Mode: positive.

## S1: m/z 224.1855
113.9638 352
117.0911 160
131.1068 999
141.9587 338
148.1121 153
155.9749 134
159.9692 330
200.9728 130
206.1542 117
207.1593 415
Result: C10H26NO4+; most likely C10H22O4 as [M+NH4]+. No structure assigned. Retention 2.4 min.

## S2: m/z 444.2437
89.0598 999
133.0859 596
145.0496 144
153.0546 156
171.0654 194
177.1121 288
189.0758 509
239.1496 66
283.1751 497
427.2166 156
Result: [M+NH4]+ of C18H34O11; a weak lead is O=C(O)CCOCCOCCOCCOCCOCCOCCOCCC(=O)O or something close to it. Likely class: Carboxylic acids and derivatives. Retention 1.9 min.
Fragment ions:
  427.2166 C18H35O11+ (loss of NH3)
  283.1751 C12H27O7+ (loss of C6H11NO4)
  239.1496 C10H23O6+
  189.0758 C8H13O5+
  177.1121 C8H17O4+
  171.0654 C8H11O4+
  153.0546 C8H9O3+
  145.0496 C6H9O4+
  133.0859 C6H13O3+
  89.0598 C4H9O2+
Structure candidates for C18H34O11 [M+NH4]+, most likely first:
  36% O=C(O)CCOCCOCCOCCOCCOCCOCCOCCC(=O)O
  64% other

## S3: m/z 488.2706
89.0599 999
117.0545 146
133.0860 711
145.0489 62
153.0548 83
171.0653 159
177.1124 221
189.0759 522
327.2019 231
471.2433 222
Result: Tentative composition C20H42NO12+. Retention 2.0 min.
Fragment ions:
  471.2433 C20H39O12+ (loss of NH3)
  327.2019 C14H31O8+ (loss of C6H11NO4)
  189.0759 C8H13O5+
  177.1124 C8H17O4+
  171.0653 C8H11O4+
  153.0548 C8H9O3+
  145.0489 C6H9O4+
  133.0860 C6H13O3+
  117.0545 C5H9O3+
  89.0599 C4H9O2+
Structure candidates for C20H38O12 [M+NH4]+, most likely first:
  36% O=C(O)CCOCCOCCOCCOCCOCCOCCOCCOCCC(=O)O
  18% O=C(CCC(=O)OCCOCCOCCOCCO)OCCOCCOCCOCCO
  46% other

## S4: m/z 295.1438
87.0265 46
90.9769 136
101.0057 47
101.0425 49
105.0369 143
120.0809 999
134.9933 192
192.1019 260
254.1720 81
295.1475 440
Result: C18H19N2O2+; most likely C18H18N2O2 as [M+H]+. No structure assigned. Retention 3.3 min.
Fragment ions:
  295.1475 C18H19N2O2+ (precursor)
  192.1019 C11H14NO2+ (loss of C7H5N)
  120.0809 C8H10N+ (loss of C10H9NO2)

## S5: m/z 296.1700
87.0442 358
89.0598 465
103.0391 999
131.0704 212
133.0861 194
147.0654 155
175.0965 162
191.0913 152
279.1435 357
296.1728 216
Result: Tentatively 1,4,7,10,13,16-hexaoxacyclooctadecan-2-one, O=C1COCCOCCOCCOCCOCCO1 (C12H22O7, [M+NH4]+). Retention 1.9 min.
Fragment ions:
  296.1728 C12H26NO7+ (precursor)
  279.1435 C12H23O7+ (loss of NH3)
  191.0913 C8H15O5+ (loss of C4H11NO2)
  175.0965 C8H15O4+ (loss of C4H11NO3)
  147.0654 C6H11O4+ (loss of C6H15NO3)
  133.0861 C6H13O3+ (loss of C6H13NO4)
  131.0704 C6H11O3+ (loss of C6H15NO4)
  103.0391 C4H7O3+ (loss of C8H19NO4)
  89.0598 C4H9O2+
  87.0442 C4H7O2+
Structure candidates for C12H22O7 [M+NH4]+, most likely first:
  66% 1,4,7,10,13,16-hexaoxacyclooctadecan-2-one, O=C1COCCOCCOCCOCCOCCO1
  34% other

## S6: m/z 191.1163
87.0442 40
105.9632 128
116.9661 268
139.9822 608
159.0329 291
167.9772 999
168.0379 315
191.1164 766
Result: Likely inorganic or metal-containing ion. Retention 2.3 min.

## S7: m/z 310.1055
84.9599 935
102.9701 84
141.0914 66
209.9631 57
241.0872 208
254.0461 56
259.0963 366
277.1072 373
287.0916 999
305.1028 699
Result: Tentative composition C16H17NNaO4+. Another ion of the same compound would help confirm this. Some main peaks are unassigned, so the spectrum may be mixed. Retention 1.9 min.

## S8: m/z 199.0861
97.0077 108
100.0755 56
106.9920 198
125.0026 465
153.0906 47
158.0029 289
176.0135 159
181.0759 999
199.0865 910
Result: C12H11N2O+; most likely C12H10N2O as [M+H]+. No structure assigned. Retention 2.1 min.

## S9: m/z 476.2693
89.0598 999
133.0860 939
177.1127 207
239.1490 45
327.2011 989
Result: C19H42NO12+; most likely C19H38O12 as [M+NH4]+. No structure assigned. Retention 1.9 min.
Fragment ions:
  327.2011 C14H31O8+ (loss of C5H11NO4)
  239.1490 C10H23O6+
  177.1127 C8H17O4+
  133.0860 C6H13O3+
  89.0598 C4H9O2+
Structure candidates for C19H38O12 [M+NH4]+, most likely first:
  14% OCCOCCOCCOCCOCCOCCOCCOC1OCC(O)C(O)C1O (in silico)
  3% OCCOCCOCCOCCOCCOCCOCCOC1OC(CO)C(O)C1O (in silico)
  83% other

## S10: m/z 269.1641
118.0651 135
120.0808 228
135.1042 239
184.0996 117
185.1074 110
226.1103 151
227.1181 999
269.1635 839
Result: Tentative composition C17H21N2O+. Retention 2.9 min.
Fragment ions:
  269.1635 C17H21N2O+ (precursor)
  227.1181 C14H15N2O+ (loss of C3H6)
  226.1103 C14H14N2O+•
  185.1074 C12H13N2+ (loss of C5H8O)
  184.0996 C12H12N2+•
  135.1042 C9H13N+•
  120.0808 C8H10N+ (loss of C9H11NO)
  118.0651 C8H8N+ (loss of C9H13NO)
Structure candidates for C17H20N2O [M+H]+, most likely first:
  20% CC(=O)Nc1ccc(N(c2ccccc2)C(C)C)cc1 (in silico)
  80% other

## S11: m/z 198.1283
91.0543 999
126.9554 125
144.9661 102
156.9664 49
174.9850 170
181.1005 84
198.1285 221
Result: Tentative composition C14H16N+. May be an in-source fragment. Retention 2.5 min.
Fragment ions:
  198.1285 C14H16N+ (precursor)
  181.1005 C14H13+ (loss of NH3)
  91.0543 C7H7+ (loss of C7H9N)

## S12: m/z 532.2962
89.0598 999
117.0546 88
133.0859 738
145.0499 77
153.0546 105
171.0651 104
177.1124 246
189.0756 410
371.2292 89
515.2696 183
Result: Tentative composition C22H46NO13+. The call may need more than this one scan. Retention 2.2 min.
Fragment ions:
  515.2696 C22H43O13+ (loss of NH3)
  371.2292 C16H35O9+ (loss of C6H11NO4)
  189.0756 C8H13O5+
  177.1124 C8H17O4+
  171.0651 C8H11O4+
  153.0546 C8H9O3+
  145.0499 C6H9O4+
  133.0859 C6H13O3+
  117.0546 C5H9O3+
  89.0598 C4H9O2+

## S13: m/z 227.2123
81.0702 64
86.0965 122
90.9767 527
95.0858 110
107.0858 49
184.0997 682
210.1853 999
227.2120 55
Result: Tentative composition C13H27N2O+. Retention 3.1 min.
Fragment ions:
  227.2120 C13H27N2O+ (precursor)
  210.1853 C13H24NO+ (loss of NH3)
  107.0858 C8H11+ (loss of C5H16N2O)
  95.0858 C7H11+ (loss of C6H16N2O)
  86.0965 C5H12N+ (loss of C8H15NO)
  81.0702 C6H9+ (loss of C7H18N2O)

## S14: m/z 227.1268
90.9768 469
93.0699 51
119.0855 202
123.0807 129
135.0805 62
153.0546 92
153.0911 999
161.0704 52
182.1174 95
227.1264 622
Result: Low-mass fragments fit 153.0546 C8H9O3+, 135.0805 C9H11O+, 123.0807 C8H11O+, 119.0855 C9H11+, 93.0699 C7H9+. Formula: undetermined. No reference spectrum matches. Retention 2.2 min.

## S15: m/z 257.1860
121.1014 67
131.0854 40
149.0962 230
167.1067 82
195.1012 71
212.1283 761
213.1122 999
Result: The ion is C13H25N2O3+. This scan alone may not settle the call. Some main peaks are unassigned, so the spectrum may be mixed. Retention 2.3 min.

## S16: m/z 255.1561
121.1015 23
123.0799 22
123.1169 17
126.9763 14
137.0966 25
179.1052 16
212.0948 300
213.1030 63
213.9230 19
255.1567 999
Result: Tentative composition C12H24NaO4+. Another ion of the same compound would help confirm this. Retention 3.2 min.

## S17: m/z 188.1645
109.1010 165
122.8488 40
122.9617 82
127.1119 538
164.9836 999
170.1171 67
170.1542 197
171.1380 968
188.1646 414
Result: The ion is C10H22NO2+. Retention 3.3 min.
Fragment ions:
  188.1646 C10H22NO2+ (precursor)
  171.1380 C10H19O2+ (loss of NH3)
  170.1542 C10H20NO+ (loss of H2O)
  127.1119 C8H15O+ (loss of C2H7NO)
  109.1010 C8H13+ (loss of C2H9NO2)

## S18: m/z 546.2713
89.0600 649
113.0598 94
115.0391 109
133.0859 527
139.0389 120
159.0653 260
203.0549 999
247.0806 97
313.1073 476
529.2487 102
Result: Low-mass fragments fit 139.0389 C7H7O3+, 133.0859 C6H13O3+, 115.0391 C5H7O3+, 113.0598 C6H9O2+, 89.0600 C4H9O2+. Commonly read as 133.0859 (polyethylene glycol unit), 89.0600 (polyethylene glycol unit), though other structures fit. Formula: undetermined. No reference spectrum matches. Retention 2.2 min.

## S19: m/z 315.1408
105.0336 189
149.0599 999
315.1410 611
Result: Candidate ion formulas, none certain: C19H23O2S+ 0.14; C13H24NaO7+ 0.09. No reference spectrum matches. Retention 2.1 min.

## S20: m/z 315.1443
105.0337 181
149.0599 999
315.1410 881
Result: Candidate ion formulas, none certain: C15H23O7+ 0.58. If right, neutral C15H22O7, [M+H]+. If C15H23O7+: fragments: 149.0599 C9H9O2+, 105.0337 C7H5O+. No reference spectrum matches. Retention 2.1 min.

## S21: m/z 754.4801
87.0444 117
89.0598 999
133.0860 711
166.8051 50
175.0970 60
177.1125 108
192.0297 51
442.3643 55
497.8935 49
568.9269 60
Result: [M+NH4]+ of C33H68O17; a weak lead is OCCCOCCOCCOCCOCCOCCOCCOCCOCCOCCOCCOCCOCCOCCOCCOCCO or something close to it. Retention 2.8 min.
Fragment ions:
  192.0297 C9H6NO4+
  177.1125 C8H17O4+
  175.0970 C8H15O4+
  133.0860 C6H13O3+
  89.0598 C4H9O2+
  87.0444 C4H7O2+
Structure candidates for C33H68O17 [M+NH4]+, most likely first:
  30% COCCOCCOCCOCCOCCOCCOCCOCCOCCOCCOCCOCCOCCOCCOCCOCCO
  4% OCCCOCCOCCOCCOCCOCCOCCOCCOCCOCCOCCOCCOCCOCCOCCOCCO
  66% other

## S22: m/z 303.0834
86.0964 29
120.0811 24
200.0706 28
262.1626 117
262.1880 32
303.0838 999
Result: Low-mass fragments fit 86.0964 C5H12N+. Commonly read as 86.0964 (leucine or isoleucine immonium), though other structures fit. Formula: undetermined. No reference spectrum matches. Retention 3.1 min.

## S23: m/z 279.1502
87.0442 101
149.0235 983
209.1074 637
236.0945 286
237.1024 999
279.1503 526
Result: Mass differences fit C3H6 to 237.1024. Formula: undetermined. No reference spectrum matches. Retention 3.1 min.

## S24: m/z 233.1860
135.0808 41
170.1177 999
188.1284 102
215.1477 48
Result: C11H25N2O3+; most likely C11H21NO3 as [M+NH4]+. No structure assigned. Retention 2.2 min.
Fragment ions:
  188.1284 C9H18NO3+ (loss of C2H7N)
  170.1177 C9H16NO2+ (loss of C2H9NO)
Structure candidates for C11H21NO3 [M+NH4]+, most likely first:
  8% CN(C)C(=O)CCCCCCCC(=O)O (in silico)
  6% ethyl 9-amino-9-oxononanoate, CCOC(=O)CCCCCCCC(N)=O
  86% other

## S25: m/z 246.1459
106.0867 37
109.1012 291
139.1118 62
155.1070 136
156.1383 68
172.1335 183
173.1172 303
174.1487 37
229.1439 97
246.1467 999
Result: C13H21NNaO2+; most likely C13H21NO2 as [M+Na]+. No structure assigned. Likely class: Benzene and substituted derivatives. Another ion of the same compound would help confirm this. Retention 1.9 min.
Fragment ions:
  246.1467 C13H21NNaO2+ (precursor)
  229.1439 C13H20NNaO+•
  174.1487 C9H20NO2+ (loss of C4HNa)
  172.1335 C9H18NO2+ (loss of C4H3Na)
  156.1383 C9H18NO+ (loss of C4H3NaO)
  155.1070 C9H15O2+ (loss of C4H6NNa)
  139.1118 C9H15O+ (loss of C4H6NNaO)
  109.1012 C8H13+ (loss of C5H8NNaO2)
  106.0867 C4H12NO2+ (loss of C9H9Na)

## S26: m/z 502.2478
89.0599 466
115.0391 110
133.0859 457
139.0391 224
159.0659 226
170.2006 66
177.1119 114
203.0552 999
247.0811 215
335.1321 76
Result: Low-mass fragments fit 139.0391 C7H7O3+, 133.0859 C6H13O3+, 115.0391 C5H7O3+, 89.0599 C4H9O2+. Commonly read as 133.0859 (polyethylene glycol unit), 89.0599 (polyethylene glycol unit), though other structures fit. Candidate ion formulas, none certain: C24H40NO8S+ 0.12. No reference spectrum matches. Retention 2.1 min.

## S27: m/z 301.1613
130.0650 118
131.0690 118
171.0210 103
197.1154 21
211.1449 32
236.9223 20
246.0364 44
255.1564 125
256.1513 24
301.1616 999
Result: Mass differences fit CH2O2 to 255.1564. Formula: undetermined. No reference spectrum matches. Retention 3.0 min.

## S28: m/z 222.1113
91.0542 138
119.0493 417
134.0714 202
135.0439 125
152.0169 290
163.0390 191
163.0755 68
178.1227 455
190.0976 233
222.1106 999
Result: Mass differences fit CO2 to 178.1227, C3H9N to 163.0390. Low-mass fragments fit 91.0542 C7H7+. Commonly read as 91.0542 (benzyl or tropylium), though other structures fit. Formula: undetermined. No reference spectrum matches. Retention 2.8 min.

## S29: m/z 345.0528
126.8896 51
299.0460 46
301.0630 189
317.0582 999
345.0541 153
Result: Mass differences fit CO to 317.0582, CO2 to 301.0630. Candidate ion formulas, none certain: C18H14ClO5+ 0.28. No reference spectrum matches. Retention 2.3 min.

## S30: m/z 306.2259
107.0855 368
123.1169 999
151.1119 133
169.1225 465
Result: Low-mass fragments fit 123.1169 C9H15+, 107.0855 C8H11+. Formula: undetermined. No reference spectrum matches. Retention 2.2 min.

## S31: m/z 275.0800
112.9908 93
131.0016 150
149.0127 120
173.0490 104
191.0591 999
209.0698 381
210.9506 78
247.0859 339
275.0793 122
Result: Likely metal adduct ion. Retention 2.9 min.

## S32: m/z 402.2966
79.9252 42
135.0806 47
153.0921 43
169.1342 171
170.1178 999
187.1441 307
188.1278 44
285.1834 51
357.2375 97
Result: Tentative composition C20H40N3O5+. Another ion of the same compound would help confirm this. Retention 3.3 min.
Fragment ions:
  357.2375 C18H33N2O5+ (loss of C2H7N)
  188.1278 C9H18NO3+
  187.1441 C9H19N2O2+
  170.1178 C9H16NO2+
  169.1342 C9H17N2O+
  153.0921 C9H13O2+
  135.0806 C9H11O+

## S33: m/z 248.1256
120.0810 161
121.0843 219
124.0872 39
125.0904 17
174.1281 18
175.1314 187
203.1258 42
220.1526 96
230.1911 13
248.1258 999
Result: Low-mass fragments fit 124.0872 C6H10N3+, 120.0810 C8H10N+. Commonly read as 120.0810 (phenylalanine immonium), though other structures fit. Formula: undetermined. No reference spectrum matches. Retention 2.8 min.

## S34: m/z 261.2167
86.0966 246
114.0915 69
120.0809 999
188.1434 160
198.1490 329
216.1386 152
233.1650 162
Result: The ion is C13H29N2O3+. This scan alone may not settle the call. Retention 3.0 min.
Fragment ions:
  198.1490 C11H20NO2+ (loss of C2H9NO)
  120.0809 C8H10N+ (loss of C5H19NO3)
  114.0915 C6H12NO+ (loss of C7H17NO2)
  86.0966 C5H12N+ (loss of C8H17NO3)
Structure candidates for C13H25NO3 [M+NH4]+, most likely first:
  14% CN(C)C(=O)CCCCCCCCCC(=O)O (in silico)
  4% 11-(ethylamino)-11-oxoundecanoic acid, CCNC(=O)CCCCCCCCCC(=O)O
  82% other

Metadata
Organism or sample type: Amycolatopsis
Instrument: Q-Exactive
Preparation in this study: Cell culture extracts analysed by LC-MS/MS on a Q-Exactive instrument.
Study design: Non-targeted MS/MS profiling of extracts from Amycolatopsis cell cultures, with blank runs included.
Method: Q-Exactive LC-MS/MS
Material: cell culture extract
Data set: Amycolatopsis Extracts
